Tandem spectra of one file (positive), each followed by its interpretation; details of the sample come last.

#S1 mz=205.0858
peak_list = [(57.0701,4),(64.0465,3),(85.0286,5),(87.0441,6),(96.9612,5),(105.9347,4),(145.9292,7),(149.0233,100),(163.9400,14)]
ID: Mass differences fit C4H8 to 149.0233. Fragments: 149.0233 C8H5O3+, 87.0441 C4H7O2+, 85.0286 C4H5O2+. Likely Monobutyl phthalate, CCCCOC(=O)c1ccccc1C(=O)O or a close isomer (C12H14O4, [M+H-H2O]+). Retention time: 135 s.
Possible structures for C12H14O4 [M+H-H2O]+ (probability): Monobutyl phthalate, CCCCOC(=O)c1ccccc1C(=O)O 0.32; something else 0.68

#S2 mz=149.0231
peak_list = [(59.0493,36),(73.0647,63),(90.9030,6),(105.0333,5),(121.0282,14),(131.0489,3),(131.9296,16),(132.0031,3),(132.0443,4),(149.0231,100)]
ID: Mass differences fit CO to 121.0282. Best ion formula, uncertain: C8H5O3+. May be an in-source fragment. Retention time: 128 s.

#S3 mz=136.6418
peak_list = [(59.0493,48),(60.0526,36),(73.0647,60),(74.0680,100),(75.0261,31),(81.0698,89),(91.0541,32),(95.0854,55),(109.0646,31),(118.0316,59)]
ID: Not annotated. Retention time: 128 s.

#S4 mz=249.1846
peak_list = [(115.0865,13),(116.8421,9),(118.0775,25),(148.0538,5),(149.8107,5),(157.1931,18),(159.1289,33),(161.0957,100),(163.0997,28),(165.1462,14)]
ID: C16H25O2+; most likely C16H24O2 as [M+H]+. No structure assigned. Retention time: 135 s.

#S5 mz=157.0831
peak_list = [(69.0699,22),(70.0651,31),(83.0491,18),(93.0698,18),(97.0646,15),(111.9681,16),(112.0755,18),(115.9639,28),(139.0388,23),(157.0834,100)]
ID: No confident match or formula. Retention time: 141 s.

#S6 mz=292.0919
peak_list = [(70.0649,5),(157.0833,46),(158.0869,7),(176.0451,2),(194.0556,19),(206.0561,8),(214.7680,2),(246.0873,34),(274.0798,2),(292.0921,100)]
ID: Mass differences fit CH2O2 to 246.0873. Fragments with one fitting formula: 70.0649 C4H8N+. Tentative formulas, best first: C9H20NNaO6P+ 0.15. Retention time: 131 s.

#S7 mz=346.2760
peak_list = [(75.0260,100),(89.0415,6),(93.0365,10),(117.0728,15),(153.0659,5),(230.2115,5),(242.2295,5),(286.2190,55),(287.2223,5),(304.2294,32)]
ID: Mass differences fit C3H6 to 304.2294. Tentative formulas, best first: C19H40NO2S+ 0.09. Retention time: 133 s.

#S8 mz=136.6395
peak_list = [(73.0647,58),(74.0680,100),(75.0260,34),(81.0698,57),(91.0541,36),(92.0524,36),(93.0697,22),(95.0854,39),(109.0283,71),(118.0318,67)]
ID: Not annotated. Retention time: 141 s.

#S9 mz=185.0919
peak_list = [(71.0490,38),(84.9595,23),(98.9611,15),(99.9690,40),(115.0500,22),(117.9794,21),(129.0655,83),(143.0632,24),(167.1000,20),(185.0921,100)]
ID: Composition C8H13N2O3+; not identified further. Retention time: 138 s.

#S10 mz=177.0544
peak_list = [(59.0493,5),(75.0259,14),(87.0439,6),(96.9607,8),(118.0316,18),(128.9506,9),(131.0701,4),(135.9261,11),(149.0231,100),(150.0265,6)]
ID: Mass differences fit C2H4 to 149.0231. Likely Monoethyl phthalate, CCOC(=O)c1ccccc1C(=O)O or a close isomer (C10H10O4, [M+H-H2O]+). Retention time: 140 s.
Possible structures for C10H10O4 [M+H-H2O]+ (probability): Monoethyl phthalate, CCOC(=O)c1ccccc1C(=O)O 0.49; something else 0.51

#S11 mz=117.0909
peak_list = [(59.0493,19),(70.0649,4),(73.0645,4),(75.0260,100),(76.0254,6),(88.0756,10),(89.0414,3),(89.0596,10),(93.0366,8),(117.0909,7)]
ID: Mass differences fit C2H4 to 89.0596. Composition C6H13O2+; not identified further. This scan alone may not settle the call. Some main peaks are unassigned, so the spectrum may be mixed. Retention time: 137 s.

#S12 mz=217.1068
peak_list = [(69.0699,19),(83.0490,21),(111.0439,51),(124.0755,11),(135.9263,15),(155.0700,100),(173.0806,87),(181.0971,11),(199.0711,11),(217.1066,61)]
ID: Assigned ions: 173.0806 C8H13O4+, 155.0700 C8H11O3+, 111.0439 C6H7O2+, 83.0490 C5H7O+. [M+H]+ of C10H16O5; a weak lead is Lactone G (AA-DEG), O=C1CCCCC(=O)OCCOCCO1 or something close to it. Retention time: 140 s.
Possible structures (probability): Lactone G (AA-DEG), O=C1CCCCC(=O)OCCOCCO1 as [M+H]+ 0.32; bis(2-hydroxyethyl) hexanedioate, O=C(CCCCC(=O)OCCO)OCCO as [M+H-H2O]+ 0.07; 6-[2-(2-hydroxyethoxy)ethoxy]-6-oxohexanoic acid, O=C(O)CCCCC(=O)OCCOCCO as [M+H-H2O]+ 0.06; something else 0.55

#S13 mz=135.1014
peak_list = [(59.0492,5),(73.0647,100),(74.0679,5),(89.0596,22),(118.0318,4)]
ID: Mass differences fit C2H6O to 89.0596. Fragments: 89.0596 C4H9O2+, 73.0647 C4H9O+, 59.0492 C3H7O+. Likely 2-(2-Ethoxyethoxy)ethanol, CCOCCOCCO (C6H14O3, [M+H]+). Likely class: Organooxygen compounds. Retention time: 138 s.
Possible structures for C6H14O3 [M+H]+ (probability): 2-(2-Ethoxyethoxy)ethanol, CCOCCOCCO 0.80; something else 0.20

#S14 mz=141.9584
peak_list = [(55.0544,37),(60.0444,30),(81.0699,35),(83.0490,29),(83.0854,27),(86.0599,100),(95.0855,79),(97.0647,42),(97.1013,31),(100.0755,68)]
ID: Reads as iron adduct ion (FeC3H4NO2+). This scan alone may not settle the call. Retention time: 133 s.

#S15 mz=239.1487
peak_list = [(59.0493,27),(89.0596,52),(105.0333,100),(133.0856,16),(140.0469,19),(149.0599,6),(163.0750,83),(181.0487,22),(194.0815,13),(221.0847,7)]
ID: Main product ions: 133.0856 C6H13O3+, 105.0333 C7H5O+, 89.0596 C4H9O2+, 59.0493 C3H7O+. [M+H]+ of C10H22O6; best candidate, uncertain: pentaethylene glycol, OCCOCCOCCOCCOCCO. Retention time: 131 s.
Possible structures for C10H22O6 [M+H]+ (probability): pentaethylene glycol, OCCOCCOCCOCCOCCO 0.52; something else 0.48

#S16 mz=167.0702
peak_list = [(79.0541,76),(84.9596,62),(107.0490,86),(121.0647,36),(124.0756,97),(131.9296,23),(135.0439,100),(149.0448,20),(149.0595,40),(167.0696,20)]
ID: Mass differences fit H2O to 149.0595, CH4O to 135.0439, CH2O2 to 121.0647, C2H4O2 to 107.0490. Peaks explained: 149.0595 C9H9O2+, 135.0439 C8H7O2+, 121.0647 C8H9O+, 107.0490 C7H7O+, 79.0541 C6H7+. C9H11O3+; most likely C9H10O3 as [M+H]+. No structure assigned. Retention time: 130 s.

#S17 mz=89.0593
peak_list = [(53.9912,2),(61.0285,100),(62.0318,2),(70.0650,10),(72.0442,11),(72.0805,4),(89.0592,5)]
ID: Mass differences fit C2H4 to 61.0285. Fragments with one fitting formula: 61.0285 C2H5O2+. Retention time: 139 s.

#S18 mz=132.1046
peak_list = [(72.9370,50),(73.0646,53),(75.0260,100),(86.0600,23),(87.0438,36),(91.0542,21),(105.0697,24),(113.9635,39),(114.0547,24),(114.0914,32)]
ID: No annotation. Retention time: 128 s.

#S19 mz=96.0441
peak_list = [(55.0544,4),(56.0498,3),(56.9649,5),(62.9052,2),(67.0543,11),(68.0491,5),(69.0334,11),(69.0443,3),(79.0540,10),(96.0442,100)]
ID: Mass differences fit HCN to 69.0334, CO to 68.0491. Composition C5H6NO+; not identified further. Another ion of the same compound would help confirm this. Retention time: 141 s.

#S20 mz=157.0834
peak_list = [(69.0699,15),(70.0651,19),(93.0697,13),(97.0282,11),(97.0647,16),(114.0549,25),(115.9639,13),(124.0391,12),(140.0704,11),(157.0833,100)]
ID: Fragments with one fitting formula: 114.0549 C5H8NO2+. Retention time: 130 s.

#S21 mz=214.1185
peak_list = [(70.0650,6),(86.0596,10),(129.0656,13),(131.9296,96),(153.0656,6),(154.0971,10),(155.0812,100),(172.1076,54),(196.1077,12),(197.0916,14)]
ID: Mass differences fit NH3 to 197.0916, H2O to 196.1077, C2H2O to 172.1076. Fragments: 197.0916 C9H13N2O3+, 172.1076 C7H14N3O2+, 155.0812 C7H11N2O2+, 129.0656 C5H9N2O2+. C9H16N3O3+; most likely C9H15N3O3 as [M+H]+. No structure assigned. Retention time: 134 s.

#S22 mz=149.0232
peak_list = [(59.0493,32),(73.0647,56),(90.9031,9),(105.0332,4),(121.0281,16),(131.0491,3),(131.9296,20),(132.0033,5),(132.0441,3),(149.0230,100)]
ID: Mass differences fit CO to 121.0281. Best ion formula, uncertain: C8H5O3+. May be an in-source fragment. Retention time: 138 s.

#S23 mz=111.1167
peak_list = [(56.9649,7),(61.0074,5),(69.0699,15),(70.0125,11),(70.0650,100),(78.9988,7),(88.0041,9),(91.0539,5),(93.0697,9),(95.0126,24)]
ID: Mass differences fit C3H6 to 69.0699. Fragments with one fitting formula: 69.0699 C5H9+. Retention time: 130 s.

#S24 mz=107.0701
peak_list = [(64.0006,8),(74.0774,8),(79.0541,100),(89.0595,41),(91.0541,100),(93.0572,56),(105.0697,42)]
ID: Mass differences fit H2O to 89.0595. Composition C4H11O3+; not identified further. Some main peaks are unassigned, so the spectrum may be mixed. Retention time: 140 s.

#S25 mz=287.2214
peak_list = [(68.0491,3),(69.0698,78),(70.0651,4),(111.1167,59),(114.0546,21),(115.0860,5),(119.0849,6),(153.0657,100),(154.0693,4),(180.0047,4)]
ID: Composition C16H31O4+; not identified further. Likely class: Carboxylic acids and derivatives. Retention time: 131 s.

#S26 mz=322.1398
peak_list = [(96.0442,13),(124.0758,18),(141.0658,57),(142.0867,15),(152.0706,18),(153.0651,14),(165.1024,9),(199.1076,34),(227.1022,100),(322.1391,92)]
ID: Tentative formulas, best first: C15H20N3O5+ 0.69. Top candidate: [M+H]+ of C15H19N3O5. Assuming C15H20N3O5+: fragments: 227.1022 C10H15N2O4+, 199.1076 C9H15N2O3+, 141.0658 C6H9N2O2+, 124.0758 C7H10NO+. Retention time: 135 s.

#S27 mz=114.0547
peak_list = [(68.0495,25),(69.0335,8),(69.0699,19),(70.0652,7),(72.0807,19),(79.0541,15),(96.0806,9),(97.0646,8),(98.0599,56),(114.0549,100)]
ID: Mass differences fit CO2 to 70.0652, CH3NO to 69.0335, CH2O2 to 68.0495. Fragment formulas: 69.0335 C4H5O+, 68.0495 C4H6N+. C5H8NO2+; most likely C5H7NO2 as [M+H]+. No structure assigned. Retention time: 132 s.

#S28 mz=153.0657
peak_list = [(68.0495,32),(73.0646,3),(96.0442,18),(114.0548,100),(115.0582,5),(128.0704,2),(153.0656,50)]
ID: Fragment formulas: 114.0548 C5H8NO2+, 96.0442 C5H6NO+, 68.0495 C4H6N+. Best ion formula, uncertain: C7H9N2O2+. Retention time: 137 s.

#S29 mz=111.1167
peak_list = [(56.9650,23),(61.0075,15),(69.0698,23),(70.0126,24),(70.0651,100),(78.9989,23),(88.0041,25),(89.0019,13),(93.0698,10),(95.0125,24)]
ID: Mass differences fit C3H6 to 69.0698. Fragments with one fitting formula: 69.0698 C5H9+. Retention time: 141 s.

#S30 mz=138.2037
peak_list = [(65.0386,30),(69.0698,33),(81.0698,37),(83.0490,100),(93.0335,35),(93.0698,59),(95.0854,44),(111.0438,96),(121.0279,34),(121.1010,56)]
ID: No annotation. Retention time: 129 s.

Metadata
Organisms in the study include: Aspergillaceae sp., Meruliaceae sp.
Acquired on: Q Exactive Plus
Extract: 50/50 methanol/water
Material: unwetted wood shavings
Title: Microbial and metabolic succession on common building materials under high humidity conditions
